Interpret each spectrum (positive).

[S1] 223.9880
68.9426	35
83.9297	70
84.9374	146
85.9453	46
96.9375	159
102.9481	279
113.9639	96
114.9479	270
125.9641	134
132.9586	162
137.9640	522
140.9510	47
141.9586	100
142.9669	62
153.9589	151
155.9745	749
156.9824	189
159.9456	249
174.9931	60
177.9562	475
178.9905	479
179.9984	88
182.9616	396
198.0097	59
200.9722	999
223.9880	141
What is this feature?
Reads as inorganic or metal-containing ion. RT = 213 s

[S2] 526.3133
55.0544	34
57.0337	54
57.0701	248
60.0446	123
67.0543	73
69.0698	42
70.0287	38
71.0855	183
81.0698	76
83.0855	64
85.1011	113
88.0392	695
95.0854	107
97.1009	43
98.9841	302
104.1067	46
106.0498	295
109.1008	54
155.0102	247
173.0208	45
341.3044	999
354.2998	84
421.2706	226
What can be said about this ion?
Tentatively the lipid LPS 18:0 (C24H48NO9P, [M+H]+). RT = 215 s.
Peaks: 57.0337 = C3H5O+; 57.0701 = C4H9+; 60.0446 = C2H6NO+; 67.0543 = C5H7+; 69.0698 = C5H9+; 71.0855 = C5H11+; 81.0698 = C6H9+; 83.0855 = C6H11+; 85.1011 = C6H13+; 88.0392 = C3H6NO2+; 95.0854 = C7H11+; 97.1009 = C7H13+; 98.9841 = H4O4P+; 104.1067 = C5H14NO+; 106.0498 = C3H8NO3+; 109.1008 = C8H13+; 155.0102 = C3H8O5P+; 173.0208 = C3H10O6P+; 341.3044 = C21H41O3+; 354.2998 = C21H40NO3+; 421.2706 = C21H42O6P+

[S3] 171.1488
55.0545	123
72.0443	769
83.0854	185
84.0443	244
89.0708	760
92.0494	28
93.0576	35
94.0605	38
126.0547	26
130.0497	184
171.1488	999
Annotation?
[M+H]+ of C9H18N2O; best candidate, uncertain: 3-Cyclohexyl-1,1-dimethylurea, CN(C)C(=O)NC1CCCCC1. RT = 215 s.
Chance of each structure for C9H18N2O [M+H]+: 3-Cyclohexyl-1,1-dimethylurea, CN(C)C(=O)NC1CCCCC1 (0.59); N,N,4,4,6-pentamethyl-5,6-dihydro-1,3-oxazin-2-amine, CC1CC(C)(C)N=C(N(C)C)O1 (0.10); none of these (0.31)
Peaks: 55.0545 = C4H7+; 72.0443 = C3H6NO+; 83.0854 = C6H11+; 84.0443 = C4H6NO+; 89.0708 = C3H9N2O+; 171.1488 = C9H19N2O+ precursor

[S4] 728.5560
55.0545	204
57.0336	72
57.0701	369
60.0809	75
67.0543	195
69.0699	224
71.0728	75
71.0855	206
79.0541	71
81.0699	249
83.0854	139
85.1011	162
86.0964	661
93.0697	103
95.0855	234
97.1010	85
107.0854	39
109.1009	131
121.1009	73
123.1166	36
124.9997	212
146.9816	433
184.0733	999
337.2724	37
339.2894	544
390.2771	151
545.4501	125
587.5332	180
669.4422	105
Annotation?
Tentative composition C41H79NO7P+. This scan alone may not settle the call. RT = 217 s.
Peaks: 55.0545 = C4H7+; 57.0336 = C3H5O+; 57.0701 = C4H9+; 60.0809 = C3H10N+; 67.0543 = C5H7+; 69.0699 = C5H9+; 71.0855 = C5H11+; 79.0541 = C6H7+; 81.0699 = C6H9+; 83.0854 = C6H11+; 85.1011 = C6H13+; 86.0964 = C5H12N+; 93.0697 = C7H9+; 95.0855 = C7H11+; 97.1010 = C7H13+; 109.1009 = C8H13+; 121.1009 = C9H13+; 124.9997 = C2H6O4P+; 184.0733 = C5H15NO4P+; 339.2894 = C21H39O3+

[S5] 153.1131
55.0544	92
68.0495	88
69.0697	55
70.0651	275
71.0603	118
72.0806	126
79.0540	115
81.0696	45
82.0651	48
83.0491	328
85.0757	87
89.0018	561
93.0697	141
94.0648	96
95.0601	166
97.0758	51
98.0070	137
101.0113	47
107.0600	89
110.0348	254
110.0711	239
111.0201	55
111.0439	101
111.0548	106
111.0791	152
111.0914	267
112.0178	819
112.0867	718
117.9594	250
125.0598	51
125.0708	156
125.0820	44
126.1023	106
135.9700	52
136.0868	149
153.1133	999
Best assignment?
The ion is C7H13N4+. RT = 218 s.
Peaks: 55.0544 = C4H7+; 68.0495 = C4H6N+; 69.0697 = C5H9+; 70.0651 = C4H8N+; 71.0603 = C3H7N2+; 72.0806 = C4H10N+; 82.0651 = C5H8N+; 85.0757 = C4H9N2+; 94.0648 = C6H8N+; 95.0601 = C5H7N2+; 97.0758 = C5H9N2+; 107.0600 = C6H7N2+; 110.0711 = C5H8N3+; 111.0914 = C6H11N2+; 112.0867 = C5H10N3+; 125.0820 = C5H9N4+; 126.1023 = C6H12N3+; 136.0868 = C7H10N3+; 153.1133 = C7H13N4+ precursor

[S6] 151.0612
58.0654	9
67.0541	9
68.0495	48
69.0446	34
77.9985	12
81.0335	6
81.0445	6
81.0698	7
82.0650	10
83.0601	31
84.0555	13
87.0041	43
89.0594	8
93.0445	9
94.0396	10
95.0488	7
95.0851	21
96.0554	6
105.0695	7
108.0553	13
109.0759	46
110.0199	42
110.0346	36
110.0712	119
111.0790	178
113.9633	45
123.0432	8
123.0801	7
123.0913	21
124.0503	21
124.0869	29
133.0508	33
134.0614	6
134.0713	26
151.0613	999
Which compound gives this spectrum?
Tentative composition C6H7N4O+. RT = 220 s

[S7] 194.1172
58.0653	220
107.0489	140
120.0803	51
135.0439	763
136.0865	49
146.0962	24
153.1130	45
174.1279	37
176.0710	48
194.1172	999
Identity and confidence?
[M]+ of C11H16NO2; best candidate, uncertain: (4-carboxyphenyl)methyl-trimethylazanium, C[N+](C)(C)Cc1ccc(C(=O)O)cc1. RT = 223 s.
Chance of each structure for C11H16NO2 [M]+: (4-carboxyphenyl)methyl-trimethylazanium, C[N+](C)(C)Cc1ccc(C(=O)O)cc1 (0.55); (3-carboxyphenyl)methyl-trimethylazanium, C[N+](C)(C)Cc1cccc(C(=O)O)c1 (0.06); none of these (0.39)
Peaks: 58.0653 = C3H8N+; 107.0489 = C7H7O+; 120.0803 = C8H10N+; 135.0439 = C8H7O2+; 194.1172 = C11H16NO2+ precursor

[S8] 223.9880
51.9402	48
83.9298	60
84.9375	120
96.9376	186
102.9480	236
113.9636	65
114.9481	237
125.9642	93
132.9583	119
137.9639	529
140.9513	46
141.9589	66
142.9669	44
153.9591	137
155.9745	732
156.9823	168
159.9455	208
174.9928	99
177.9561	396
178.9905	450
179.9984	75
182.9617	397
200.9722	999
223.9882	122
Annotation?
Reads as inorganic or metal-containing ion. RT = 223 s

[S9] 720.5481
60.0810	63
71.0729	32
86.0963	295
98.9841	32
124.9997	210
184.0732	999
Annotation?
By mass alone: 86.0963 C5H12N+, 60.0810 C3H10N+. RT = 224 s

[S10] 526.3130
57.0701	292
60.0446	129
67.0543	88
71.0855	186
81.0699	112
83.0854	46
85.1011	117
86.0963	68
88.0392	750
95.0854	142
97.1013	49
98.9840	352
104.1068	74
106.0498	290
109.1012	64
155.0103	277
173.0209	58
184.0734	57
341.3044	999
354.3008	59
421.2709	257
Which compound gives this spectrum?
Tentatively the lipid LPS 18:0 (C24H48NO9P, [M+H]+). RT = 226 s.
Peaks: 57.0701 = C4H9+; 60.0446 = C2H6NO+; 67.0543 = C5H7+; 71.0855 = C5H11+; 81.0699 = C6H9+; 83.0854 = C6H11+; 85.1011 = C6H13+; 86.0963 = C5H12N+; 88.0392 = C3H6NO2+; 95.0854 = C7H11+; 97.1013 = C7H13+; 98.9840 = H4O4P+; 104.1068 = C5H14NO+; 106.0498 = C3H8NO3+; 109.1012 = C8H13+; 155.0103 = C3H8O5P+; 173.0209 = C3H10O6P+; 184.0734 = C5H15NO4P+; 341.3044 = C21H41O3+; 354.3008 = C21H40NO3+; 421.2709 = C21H42O6P+

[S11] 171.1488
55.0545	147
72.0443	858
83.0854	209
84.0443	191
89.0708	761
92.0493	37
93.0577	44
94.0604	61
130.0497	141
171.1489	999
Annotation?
Ion C9H19N2O+, likely [M+H]+ of C9H18N2O; structure open. RT = 226 s.
Chance of each structure for C9H18N2O [M+H]+: 3-Cyclohexyl-1,1-dimethylurea, CN(C)C(=O)NC1CCCCC1 (0.33); none of these (0.67)
Peaks: 55.0545 = C4H7+; 72.0443 = C3H6NO+; 83.0854 = C6H11+; 84.0443 = C4H6NO+; 89.0708 = C3H9N2O+; 92.0493 = C6H6N+; 171.1489 = C9H19N2O+ precursor

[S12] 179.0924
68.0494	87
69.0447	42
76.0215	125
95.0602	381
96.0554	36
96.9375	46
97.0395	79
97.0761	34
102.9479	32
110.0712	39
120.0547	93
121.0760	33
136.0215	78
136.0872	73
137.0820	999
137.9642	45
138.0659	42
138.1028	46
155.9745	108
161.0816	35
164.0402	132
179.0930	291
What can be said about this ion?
Ion C8H11N4O+, likely [M+H]+ of C8H10N4O; structure open. RT = 227 s.
Peaks: 68.0494 = C4H6N+; 69.0447 = C3H5N2+; 95.0602 = C5H7N2+; 97.0395 = C4H5N2O+; 120.0547 = C6H6N3+; 136.0872 = C7H10N3+; 137.0820 = C6H9N4+; 138.0659 = C6H8N3O+; 179.0930 = C8H11N4O+ precursor

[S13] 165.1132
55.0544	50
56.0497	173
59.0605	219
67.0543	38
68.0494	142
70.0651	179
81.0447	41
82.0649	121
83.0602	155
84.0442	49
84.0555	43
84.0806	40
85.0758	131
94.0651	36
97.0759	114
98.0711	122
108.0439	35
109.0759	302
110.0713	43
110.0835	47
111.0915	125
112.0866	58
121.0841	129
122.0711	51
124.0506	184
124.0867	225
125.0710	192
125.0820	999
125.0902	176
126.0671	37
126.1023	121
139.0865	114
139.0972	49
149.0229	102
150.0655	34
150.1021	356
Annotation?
Ion C8H13N4+, likely [M+H]+ of C8H12N4; structure open. RT = 229 s.
Chance of each structure for C8H12N4 [M+H]+: Azobisisobutyronitrile, CC(C)(C#N)N=NC(C)(C)C#N (0.29); 3-(2-cyanopropyldiazenyl)-2-methylpropanenitrile, CC(C#N)CN=NCC(C)C#N (0.03); none of these (0.68)
Peaks: 55.0544 = C4H7+; 56.0497 = C3H6N+; 59.0605 = C2H7N2+; 68.0494 = C4H6N+; 70.0651 = C4H8N+; 81.0447 = C4H5N2+; 82.0649 = C5H8N+; 83.0602 = C4H7N2+; 84.0555 = C3H6N3+; 84.0806 = C5H10N+; 85.0758 = C4H9N2+; 97.0759 = C5H9N2+; 98.0711 = C4H8N3+; 109.0759 = C6H9N2+; 110.0713 = C5H8N3+; 111.0915 = C6H11N2+; 112.0866 = C5H10N3+; 122.0711 = C6H8N3+; 124.0867 = C6H10N3+; 125.0820 = C5H9N4+; 126.1023 = C6H12N3+; 139.0972 = C6H11N4+

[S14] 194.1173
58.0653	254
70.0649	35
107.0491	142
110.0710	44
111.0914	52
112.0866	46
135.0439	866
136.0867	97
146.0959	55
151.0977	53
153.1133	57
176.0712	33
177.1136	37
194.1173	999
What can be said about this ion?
[M]+ of C11H16NO2; best candidate, uncertain: (4-carboxyphenyl)methyl-trimethylazanium, C[N+](C)(C)Cc1ccc(C(=O)O)cc1. RT = 233 s.
Chance of each structure for C11H16NO2 [M]+: (4-carboxyphenyl)methyl-trimethylazanium, C[N+](C)(C)Cc1ccc(C(=O)O)cc1 (0.54); (3-carboxyphenyl)methyl-trimethylazanium, C[N+](C)(C)Cc1cccc(C(=O)O)c1 (0.06); none of these (0.40)
Peaks: 58.0653 = C3H8N+; 70.0649 = C4H8N+; 107.0491 = C7H7O+; 135.0439 = C8H7O2+; 146.0959 = C10H12N+; 194.1173 = C11H16NO2+ precursor

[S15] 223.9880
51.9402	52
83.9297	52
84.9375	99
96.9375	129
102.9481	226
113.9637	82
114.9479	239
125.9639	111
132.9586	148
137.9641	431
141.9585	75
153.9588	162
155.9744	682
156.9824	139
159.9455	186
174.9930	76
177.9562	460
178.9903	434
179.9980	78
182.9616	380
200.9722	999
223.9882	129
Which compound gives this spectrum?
Reads as inorganic or metal-containing ion. RT = 234 s

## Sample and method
MS platform: Q Exactive
Run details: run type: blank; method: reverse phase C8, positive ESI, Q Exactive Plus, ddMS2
Project: Mice GIMap Large-Intestine Positive
